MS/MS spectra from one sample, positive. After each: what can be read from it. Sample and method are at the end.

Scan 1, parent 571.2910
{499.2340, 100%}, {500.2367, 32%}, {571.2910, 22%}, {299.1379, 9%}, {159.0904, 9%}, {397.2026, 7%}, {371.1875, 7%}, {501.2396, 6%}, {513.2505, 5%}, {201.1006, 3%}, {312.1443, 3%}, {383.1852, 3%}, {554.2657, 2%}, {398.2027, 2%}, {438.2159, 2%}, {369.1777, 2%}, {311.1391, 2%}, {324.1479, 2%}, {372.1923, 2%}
Formula candidates: C28H44N4NaO5S+ 0.21. By mass alone: 159.0904 C10H11N2+. RT 3.7 min.

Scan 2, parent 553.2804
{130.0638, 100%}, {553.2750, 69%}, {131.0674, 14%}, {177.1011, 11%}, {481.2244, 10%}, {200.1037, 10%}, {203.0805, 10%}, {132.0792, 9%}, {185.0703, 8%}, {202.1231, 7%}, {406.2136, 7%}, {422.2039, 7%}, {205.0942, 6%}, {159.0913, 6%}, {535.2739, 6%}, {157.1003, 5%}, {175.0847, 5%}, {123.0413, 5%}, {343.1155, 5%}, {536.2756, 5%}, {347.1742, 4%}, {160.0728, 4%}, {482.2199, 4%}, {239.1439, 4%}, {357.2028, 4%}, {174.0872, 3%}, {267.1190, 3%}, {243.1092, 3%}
By mass alone: 157.1003 C12H13+, 132.0792 C9H10N+, 130.0638 C9H8N+. Commonly read as 130.0638 (indole methylene), though other structures fit. RT 4.0 min.

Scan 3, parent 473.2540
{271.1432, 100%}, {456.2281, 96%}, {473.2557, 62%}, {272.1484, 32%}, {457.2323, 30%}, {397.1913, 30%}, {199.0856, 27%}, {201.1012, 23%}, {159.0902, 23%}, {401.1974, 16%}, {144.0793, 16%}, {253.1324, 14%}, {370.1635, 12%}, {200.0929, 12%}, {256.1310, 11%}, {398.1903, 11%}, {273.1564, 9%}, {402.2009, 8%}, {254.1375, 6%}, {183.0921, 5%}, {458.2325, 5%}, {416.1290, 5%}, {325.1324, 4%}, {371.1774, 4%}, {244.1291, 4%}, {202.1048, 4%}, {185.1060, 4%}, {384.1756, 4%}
Formula candidates: C27H38ClN2O3+ 0.09. By mass alone: 159.0902 C10H11N2+, 144.0793 C10H10N+. Commonly read as 159.0902 (tryptophan immonium), though other structures fit. RT 3.6 min.

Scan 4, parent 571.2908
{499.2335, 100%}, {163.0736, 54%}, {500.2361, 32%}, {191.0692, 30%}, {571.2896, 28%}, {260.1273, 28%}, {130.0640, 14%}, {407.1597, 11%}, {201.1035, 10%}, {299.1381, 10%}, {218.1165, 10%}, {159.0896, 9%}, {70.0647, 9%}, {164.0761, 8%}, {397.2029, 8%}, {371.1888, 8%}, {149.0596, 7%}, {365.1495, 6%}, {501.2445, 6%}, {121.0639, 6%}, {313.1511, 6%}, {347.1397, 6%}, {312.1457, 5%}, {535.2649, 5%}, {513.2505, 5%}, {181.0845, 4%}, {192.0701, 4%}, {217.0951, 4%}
By mass alone: 159.0896 C10H11N2+, 130.0640 C9H8N+, 121.0639 C8H9O+, 70.0647 C4H8N+. RT 3.8 min.

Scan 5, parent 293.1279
{91.0528, 100%} "C7H7+", {118.0640, 80%} "C8H8N+", {120.0799, 56%} "C8H10N+", {202.0729, 47%} "C11H10N2O2+•", {265.1331, 39%}, {174.0778, 19%} "C10H10N2O+•", {220.1104, 14%} "C16H14N+", {103.0530, 13%} "C8H7+", {291.1544, 12%}, {173.0688, 10%} "C10H9N2O+", {266.1366, 8%}, {203.0753, 8%}, {201.0646, 8%} "C11H9N2O2+", {146.0602, 7%}, {145.0751, 7%} "C9H9N2+", {121.0844, 7%}, {119.0693, 7%}, {293.1271, 6%} "C18H17N2O2+ (precursor)", {248.1071, 6%}, {130.0647, 6%} "C9H8N+", {187.0855, 6%} "C11H11N2O+", {92.0564, 5%}, {210.1270, 5%}, {144.0794, 5%} "C10H10N+", {142.0634, 4%} "C10H8N+", {221.1163, 4%}, {117.0541, 4%}, {237.1363, 4%}
Tentatively 3-benzyl-6-(phenylmethylidene)piperazine-2,5-dione, O=C1NC(Cc2ccccc2)C(=O)NC1=Cc1ccccc1 (C18H16N2O2, [M+H]+). RT 3.6 min.
Chance of each structure for C18H16N2O2 [M+H]+: 3-benzyl-6-(phenylmethylidene)piperazine-2,5-dione, O=C1NC(Cc2ccccc2)C(=O)NC1=Cc1ccccc1, p=0.56; something else, p=0.44

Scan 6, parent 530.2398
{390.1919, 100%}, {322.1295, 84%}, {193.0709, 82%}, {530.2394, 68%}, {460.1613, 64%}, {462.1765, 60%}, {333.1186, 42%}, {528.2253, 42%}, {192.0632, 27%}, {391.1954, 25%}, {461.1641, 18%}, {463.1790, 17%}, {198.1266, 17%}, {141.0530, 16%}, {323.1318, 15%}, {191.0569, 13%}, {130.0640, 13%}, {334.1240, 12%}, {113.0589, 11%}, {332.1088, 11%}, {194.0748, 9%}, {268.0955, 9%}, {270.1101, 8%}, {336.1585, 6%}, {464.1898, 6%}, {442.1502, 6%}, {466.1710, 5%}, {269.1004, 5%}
Formula candidates: C25H40NO9S+ 0.22. By mass alone: 130.0640 C9H8N+, 113.0589 C6H9O2+. RT 3.6 min.

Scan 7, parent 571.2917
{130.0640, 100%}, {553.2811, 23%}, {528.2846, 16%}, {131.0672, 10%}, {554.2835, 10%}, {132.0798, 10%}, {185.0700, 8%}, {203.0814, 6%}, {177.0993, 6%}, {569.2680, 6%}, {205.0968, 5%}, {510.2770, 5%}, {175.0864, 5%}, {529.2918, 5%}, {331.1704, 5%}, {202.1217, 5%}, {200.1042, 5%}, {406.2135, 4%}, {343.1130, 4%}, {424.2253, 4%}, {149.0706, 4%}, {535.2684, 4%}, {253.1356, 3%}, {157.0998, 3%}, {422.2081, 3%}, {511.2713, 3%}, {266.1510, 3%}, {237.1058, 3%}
Precursor loses HNCO to 528.2846. By mass alone: 132.0798 C9H10N+, 130.0640 C9H8N+. Commonly read as 130.0640 (indole methylene), though other structures fit. RT 4.0 min.

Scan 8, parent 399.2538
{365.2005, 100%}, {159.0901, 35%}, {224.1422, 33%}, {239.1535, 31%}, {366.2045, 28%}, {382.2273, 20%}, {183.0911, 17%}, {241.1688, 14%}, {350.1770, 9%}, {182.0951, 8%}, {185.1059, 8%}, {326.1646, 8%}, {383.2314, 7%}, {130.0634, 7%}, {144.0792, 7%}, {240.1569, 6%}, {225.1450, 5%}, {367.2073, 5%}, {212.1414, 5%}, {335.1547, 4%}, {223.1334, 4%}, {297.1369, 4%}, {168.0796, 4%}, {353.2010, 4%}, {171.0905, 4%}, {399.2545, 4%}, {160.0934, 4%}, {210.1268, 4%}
Ion C26H31N4+, likely [M+H]+ of C26H30N4; structure open. RT 3.8 min.

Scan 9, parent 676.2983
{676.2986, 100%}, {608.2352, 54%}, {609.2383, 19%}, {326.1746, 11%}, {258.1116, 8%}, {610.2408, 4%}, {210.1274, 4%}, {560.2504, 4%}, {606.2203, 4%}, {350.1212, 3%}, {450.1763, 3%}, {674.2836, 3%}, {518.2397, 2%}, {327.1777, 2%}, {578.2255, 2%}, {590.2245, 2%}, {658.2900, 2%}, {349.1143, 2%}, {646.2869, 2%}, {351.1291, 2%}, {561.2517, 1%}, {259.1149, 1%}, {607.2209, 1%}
Formula candidates: C40H42N3O7+ 0.10. RT 3.6 min.

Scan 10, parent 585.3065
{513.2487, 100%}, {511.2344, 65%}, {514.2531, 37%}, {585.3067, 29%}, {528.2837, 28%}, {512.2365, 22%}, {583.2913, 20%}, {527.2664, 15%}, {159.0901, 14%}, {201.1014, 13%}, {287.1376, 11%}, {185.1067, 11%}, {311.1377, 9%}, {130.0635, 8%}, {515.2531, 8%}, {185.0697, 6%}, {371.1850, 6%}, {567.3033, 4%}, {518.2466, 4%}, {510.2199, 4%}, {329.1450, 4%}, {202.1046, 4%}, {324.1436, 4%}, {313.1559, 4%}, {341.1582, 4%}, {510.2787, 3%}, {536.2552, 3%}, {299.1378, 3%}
By mass alone: 159.0901 C10H11N2+, 130.0635 C9H8N+. RT 3.8 min.

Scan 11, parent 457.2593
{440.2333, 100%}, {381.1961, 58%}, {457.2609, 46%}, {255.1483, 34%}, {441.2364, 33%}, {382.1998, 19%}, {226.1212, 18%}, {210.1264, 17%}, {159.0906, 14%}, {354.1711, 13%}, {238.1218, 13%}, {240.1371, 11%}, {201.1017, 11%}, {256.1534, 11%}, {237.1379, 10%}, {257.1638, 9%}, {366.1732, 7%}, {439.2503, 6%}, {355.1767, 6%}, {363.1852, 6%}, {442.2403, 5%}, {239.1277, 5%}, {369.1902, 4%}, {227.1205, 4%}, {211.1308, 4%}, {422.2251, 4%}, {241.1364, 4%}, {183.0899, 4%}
Formula candidates: C27H38ClN2O2+ 0.21. By mass alone: 159.0906 C10H11N2+. RT 3.5 min.

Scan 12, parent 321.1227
{148.0740, 100%} "C9H10NO+", {107.0478, 39%} "C7H7O+", {187.0852, 38%} "C11H11N2O+", {293.1279, 35%}, {149.0800, 13%}, {146.0589, 9%} "C9H8NO+", {321.1237, 9%} "C19H17N2O3+ (precursor)", {215.0810, 9%}, {116.0477, 9%} "C8H6N+", {250.1213, 9%} "C17H16NO+", {203.0802, 9%} "C11H11N2O2+", {236.1053, 8%} "C16H14NO+", {118.0638, 7%} "C8H8N+", {294.1309, 7%}, {133.0504, 7%}, {234.0907, 5%}, {108.0523, 5%}, {199.0862, 5%}, {176.0692, 4%} "C10H10NO2+", {188.0883, 4%}, {280.0945, 4%} "C17H14NO3+", {134.0583, 4%}, {235.0977, 4%}, {209.0956, 3%}, {221.0954, 3%}, {207.0791, 3%}, {278.1045, 3%}, {171.0891, 3%}
Ion formula probably C19H17N2O3+. RT 3.8 min.

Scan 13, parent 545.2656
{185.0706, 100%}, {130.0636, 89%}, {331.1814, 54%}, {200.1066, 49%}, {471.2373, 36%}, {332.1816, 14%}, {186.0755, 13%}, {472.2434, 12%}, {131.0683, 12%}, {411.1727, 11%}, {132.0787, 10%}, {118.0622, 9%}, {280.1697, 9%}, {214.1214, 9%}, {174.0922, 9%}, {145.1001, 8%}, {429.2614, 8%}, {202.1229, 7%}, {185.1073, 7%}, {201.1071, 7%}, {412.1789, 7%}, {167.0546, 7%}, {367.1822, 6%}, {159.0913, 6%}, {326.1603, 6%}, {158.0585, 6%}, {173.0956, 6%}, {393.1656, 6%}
By mass alone: 145.1001 C11H13+, 130.0636 C9H8N+. Commonly read as 130.0636 (indole methylene), though other structures fit. RT 4.0 min.

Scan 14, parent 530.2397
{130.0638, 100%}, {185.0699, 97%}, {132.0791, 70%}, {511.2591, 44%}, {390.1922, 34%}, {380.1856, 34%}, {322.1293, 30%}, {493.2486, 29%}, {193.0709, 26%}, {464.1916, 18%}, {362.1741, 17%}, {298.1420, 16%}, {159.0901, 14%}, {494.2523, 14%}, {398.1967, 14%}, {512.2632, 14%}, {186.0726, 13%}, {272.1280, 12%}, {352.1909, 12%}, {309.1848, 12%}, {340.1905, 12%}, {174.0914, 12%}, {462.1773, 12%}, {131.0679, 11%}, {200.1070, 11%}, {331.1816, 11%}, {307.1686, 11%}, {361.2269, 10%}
Precursor loses C5H8O4 to 398.1967. By mass alone: 159.0901 C10H11N2+, 132.0791 C9H10N+, 130.0638 C9H8N+. Commonly read as 130.0638 (indole methylene), though other structures fit. RT 3.7 min.

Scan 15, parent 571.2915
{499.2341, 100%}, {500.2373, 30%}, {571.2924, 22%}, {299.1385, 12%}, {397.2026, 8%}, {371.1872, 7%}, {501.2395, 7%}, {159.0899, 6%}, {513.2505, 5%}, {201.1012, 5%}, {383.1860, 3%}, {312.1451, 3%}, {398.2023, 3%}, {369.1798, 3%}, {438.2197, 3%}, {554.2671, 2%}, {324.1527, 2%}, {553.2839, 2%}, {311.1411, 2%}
Formula candidates: C28H44N4NaO5S+ 0.16. By mass alone: 159.0899 C10H11N2+. RT 3.6 min.

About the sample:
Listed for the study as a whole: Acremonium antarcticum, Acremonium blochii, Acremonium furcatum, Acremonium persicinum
Acquired on: impact HD
Preparation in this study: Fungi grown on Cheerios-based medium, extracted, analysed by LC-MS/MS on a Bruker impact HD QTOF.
Method: LC-MS/MS, Bruker impact HD
Medium: Cheerios-based medium
Study: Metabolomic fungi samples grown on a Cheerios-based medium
Tags: Metabolomic, fungi, Microbes, Cheerios
